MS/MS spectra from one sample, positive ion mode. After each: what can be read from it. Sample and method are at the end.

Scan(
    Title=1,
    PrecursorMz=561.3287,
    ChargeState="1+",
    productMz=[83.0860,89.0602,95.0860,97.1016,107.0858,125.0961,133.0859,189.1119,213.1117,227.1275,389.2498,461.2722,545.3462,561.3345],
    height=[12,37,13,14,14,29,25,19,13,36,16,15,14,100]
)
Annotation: Low-mass fragments fit 125.0961 C8H13O+, 107.0858 C8H11+, 97.1016 C7H13+, 95.0860 C7H11+, 89.0602 C4H9O2+, 83.0860 C6H11+. Elutes at 285 s.

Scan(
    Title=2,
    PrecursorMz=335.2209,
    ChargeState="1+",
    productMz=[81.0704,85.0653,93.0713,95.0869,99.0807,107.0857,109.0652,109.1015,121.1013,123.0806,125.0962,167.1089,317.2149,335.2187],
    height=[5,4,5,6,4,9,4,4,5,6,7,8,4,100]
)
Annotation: Low-mass fragments fit 125.0962 C8H13O+, 123.0806 C8H11O+, 121.1013 C9H13+, 109.1015 C8H13+, 109.0652 C7H9O+, 107.0857 C8H11+, 99.0807 C6H11O+, 85.0653 C5H9O+, 81.0704 C6H9+. Elutes at 271 s.

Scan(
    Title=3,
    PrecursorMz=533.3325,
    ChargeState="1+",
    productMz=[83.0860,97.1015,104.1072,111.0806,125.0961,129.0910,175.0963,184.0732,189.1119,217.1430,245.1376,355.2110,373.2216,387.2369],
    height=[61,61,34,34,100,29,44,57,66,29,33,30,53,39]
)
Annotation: Low-mass fragments fit 129.0910 C7H13O2+, 125.0961 C8H13O+, 111.0806 C7H11O+, 104.1072 C5H14NO+, 97.1015 C7H13+, 83.0860 C6H11+. Ranked ion formulas (unconfirmed): C28H45N4O6+ (score 0.14, explains 100%). Elutes at 272 s.

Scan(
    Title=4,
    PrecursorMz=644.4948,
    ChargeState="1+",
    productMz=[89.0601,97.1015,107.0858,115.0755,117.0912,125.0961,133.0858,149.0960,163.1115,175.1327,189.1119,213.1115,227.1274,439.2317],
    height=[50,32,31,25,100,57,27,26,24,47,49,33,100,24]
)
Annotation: Low-mass fragments fit 149.0960 C10H13O+, 125.0961 C8H13O+, 117.0912 C6H13O2+, 115.0755 C6H11O2+, 107.0858 C8H11+, 97.1015 C7H13+, 89.0601 C4H9O2+. Elutes at 277 s.

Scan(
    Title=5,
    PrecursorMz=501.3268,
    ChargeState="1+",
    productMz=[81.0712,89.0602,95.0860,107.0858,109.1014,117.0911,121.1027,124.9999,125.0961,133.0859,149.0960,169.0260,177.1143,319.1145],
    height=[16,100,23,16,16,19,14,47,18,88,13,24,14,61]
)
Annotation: Low-mass fragments fit 149.0960 C10H13O+, 125.0961 C8H13O+, 117.0911 C6H13O2+, 109.1014 C8H13+, 107.0858 C8H11+, 95.0860 C7H11+, 89.0602 C4H9O2+. Elutes at 278 s.

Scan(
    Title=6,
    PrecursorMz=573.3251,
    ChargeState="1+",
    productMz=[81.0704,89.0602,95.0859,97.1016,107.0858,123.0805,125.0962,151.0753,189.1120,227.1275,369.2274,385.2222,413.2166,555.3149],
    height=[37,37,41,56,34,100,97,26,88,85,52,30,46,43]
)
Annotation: Losses from the precursor: H2O to 555.3149. Ranked ion formulas (unconfirmed): C29H49O11+ (score 0.79, explains 100%). Under C29H49O11+: peaks explained: 555.3149 C29H47O10+, 413.2166 C21H33O8+, 385.2222 C20H33O7+, 369.2274 C20H33O6+, 227.1275 C12H19O4+, 189.1120 C9H17O4+, 151.0753 C9H11O2+, 125.0962 C8H13O+, 123.0805 C8H11O+, 107.0858 C8H11+, 97.1016 C7H13+, 95.0859 C7H11+, 89.0602 C4H9O2+, 81.0704 C6H9+. Elutes at 282 s.

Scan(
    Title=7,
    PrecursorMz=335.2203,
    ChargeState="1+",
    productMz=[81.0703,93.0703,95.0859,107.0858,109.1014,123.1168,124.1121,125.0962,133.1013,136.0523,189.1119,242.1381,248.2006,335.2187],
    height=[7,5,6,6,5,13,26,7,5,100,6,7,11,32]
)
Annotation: Ion formula probably C20H31O4+. This scan alone may not settle the call. Confidence 0.84. Elutes at 284 s.
Peak formulas, by exact mass: 81.0703: C6H9+; 93.0703: C7H9+; 95.0859: C7H11+; 107.0858: C8H11+; 109.1014: C8H13+; 123.1168: C9H15+; 125.0962: C8H13O+; 136.0523: C8H8O2+•; 189.1119: C9H17O4+; 335.2187: C20H31O4+ (precursor)

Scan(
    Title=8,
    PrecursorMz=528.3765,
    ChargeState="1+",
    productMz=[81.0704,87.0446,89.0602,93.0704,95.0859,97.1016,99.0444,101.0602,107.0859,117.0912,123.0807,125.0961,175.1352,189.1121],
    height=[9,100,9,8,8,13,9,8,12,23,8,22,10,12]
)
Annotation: C25H54NO10+; most likely C25H50O10 as [M+NH4]+. No structure assigned. This scan alone may not settle the call. Confidence 0.70. Elutes at 281 s.
Peak formulas, by exact mass: 81.0704: C6H9+; 87.0446: C4H7O2+; 89.0602: C4H9O2+; 93.0704: C7H9+; 95.0859: C7H11+; 97.1016: C7H13+; 99.0444: C5H7O2+; 101.0602: C5H9O2+; 107.0859: C8H11+; 117.0912: C6H13O2+; 123.0807: C8H11O+; 125.0961: C8H13O+; 175.1352: C12H17N+•; 189.1121: C9H17O4+

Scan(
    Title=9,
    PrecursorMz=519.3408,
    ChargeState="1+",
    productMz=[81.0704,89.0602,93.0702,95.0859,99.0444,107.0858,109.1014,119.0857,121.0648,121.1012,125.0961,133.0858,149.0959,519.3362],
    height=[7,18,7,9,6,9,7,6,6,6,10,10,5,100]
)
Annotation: Low-mass fragments fit 149.0959 C10H13O+, 125.0961 C8H13O+, 121.1012 C9H13+, 121.0648 C8H9O+, 119.0857 C9H11+, 109.1014 C8H13+, 107.0858 C8H11+, 99.0444 C5H7O2+, 95.0859 C7H11+, 93.0702 C7H9+, 89.0602 C4H9O2+, 81.0704 C6H9+. Ranked ion formulas (unconfirmed): C29H47N2O6+ (score 0.15, explains 100%). Elutes at 281 s.

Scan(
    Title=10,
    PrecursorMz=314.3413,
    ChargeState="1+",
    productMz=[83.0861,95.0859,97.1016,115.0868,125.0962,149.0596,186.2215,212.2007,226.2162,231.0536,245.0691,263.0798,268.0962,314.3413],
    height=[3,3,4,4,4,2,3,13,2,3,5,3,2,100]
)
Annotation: Composition C20H44NO+; not identified further. This scan alone may not settle the call. Elutes at 285 s.

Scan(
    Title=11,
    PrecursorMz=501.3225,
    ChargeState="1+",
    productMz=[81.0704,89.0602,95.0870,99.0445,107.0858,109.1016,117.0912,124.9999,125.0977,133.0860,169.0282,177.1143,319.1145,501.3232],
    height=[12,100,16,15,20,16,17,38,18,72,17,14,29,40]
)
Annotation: Low-mass fragments fit 117.0912 C6H13O2+, 109.1016 C8H13+, 107.0858 C8H11+, 99.0445 C5H7O2+, 89.0602 C4H9O2+, 81.0704 C6H9+. Elutes at 284 s.

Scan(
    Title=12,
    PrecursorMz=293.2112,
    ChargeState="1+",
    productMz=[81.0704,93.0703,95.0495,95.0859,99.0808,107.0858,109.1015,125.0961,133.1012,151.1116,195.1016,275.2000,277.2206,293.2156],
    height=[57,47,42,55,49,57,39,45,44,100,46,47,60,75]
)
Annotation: Losses from the precursor: H2O to 275.2000. Low-mass fragments fit 151.1116 C10H15O+, 125.0961 C8H13O+, 109.1015 C8H13+, 107.0858 C8H11+, 99.0808 C6H11O+, 95.0859 C7H11+, 95.0495 C6H7O+, 93.0703 C7H9+, 81.0704 C6H9+. Elutes at 283 s.

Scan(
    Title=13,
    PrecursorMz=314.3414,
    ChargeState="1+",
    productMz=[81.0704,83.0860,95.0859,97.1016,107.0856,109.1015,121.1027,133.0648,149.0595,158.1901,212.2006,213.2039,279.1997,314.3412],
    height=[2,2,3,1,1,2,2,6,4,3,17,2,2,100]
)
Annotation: Ion formula probably C20H44NO+. The call may need more than this one scan. Elutes at 279 s.

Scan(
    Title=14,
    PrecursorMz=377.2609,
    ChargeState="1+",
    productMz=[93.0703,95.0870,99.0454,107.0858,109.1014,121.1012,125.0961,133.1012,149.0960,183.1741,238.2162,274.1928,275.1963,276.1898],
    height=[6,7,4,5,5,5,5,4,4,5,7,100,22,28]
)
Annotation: Low-mass fragments fit 125.0961 C8H13O+, 109.1014 C8H13+, 107.0858 C8H11+, 93.0703 C7H9+. Elutes at 271 s.

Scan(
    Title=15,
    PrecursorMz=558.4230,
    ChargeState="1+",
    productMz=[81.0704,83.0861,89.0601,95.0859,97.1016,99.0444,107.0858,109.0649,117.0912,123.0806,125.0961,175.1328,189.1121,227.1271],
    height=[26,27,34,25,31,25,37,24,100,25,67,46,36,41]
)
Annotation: [M+NH4]+ of C27H56O10, probably PPG (9), CC(O)COC(C)COC(C)COC(C)COC(C)COC(C)COC(C)COC(C)COC(C)CO. Confidence 0.75. Elutes at 274 s.
Peak formulas, by exact mass: 81.0704: C6H9+; 83.0861: C6H11+; 89.0601: C4H9O2+ from *COC(C)CO; 95.0859: C7H11+; 97.1016: C7H13+; 99.0444: C5H7O2+; 107.0858: C8H11+; 109.0649: C7H9O+; 117.0912: C6H13O2+; 123.0806: C8H11O+; 125.0961: C8H13O+; 175.1328: C9H19O3+; 189.1121: C9H17O4+; 227.1271: C12H19O4+
Candidates for C27H56O10 [M+NH4]+, with the chance of each: PPG (9), CC(O)COC(C)COC(C)COC(C)COC(C)COC(C)COC(C)COC(C)COC(C)CO, p=75%; other, p=25%

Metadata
Source given for the study: drinking fountain
Instrument: Q Exactive
Preparation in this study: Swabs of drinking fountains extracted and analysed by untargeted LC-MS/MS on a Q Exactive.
Material: drinking fountain swab
Setting: public drinking fountain
Data set: Wide MS Course Human Habitat Group 5
Accession: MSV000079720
